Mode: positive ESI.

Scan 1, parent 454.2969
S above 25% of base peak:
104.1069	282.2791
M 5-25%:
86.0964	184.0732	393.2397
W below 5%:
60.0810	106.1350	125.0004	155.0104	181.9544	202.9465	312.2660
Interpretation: By mass alone: 104.1069 C5H14NO+, 86.0964 C5H12N+. Tentative formulas, best first: C28H40NO4+, score 0.12; C25H44NO4S+, score 0.09. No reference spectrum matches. Retention time: 5.7 min.

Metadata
Source: Mus musculus
Mass spectrometer: Q Exactive
Study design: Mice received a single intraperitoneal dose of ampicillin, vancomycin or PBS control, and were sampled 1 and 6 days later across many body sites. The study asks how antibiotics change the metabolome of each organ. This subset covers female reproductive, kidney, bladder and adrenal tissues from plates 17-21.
Run details: method: C18 reverse phase, positive ESI, Q Exactive; sex: female; extract: methanol-water (1:1); material: uterus
Dataset: ABX 3D Mouse Plates 17-21
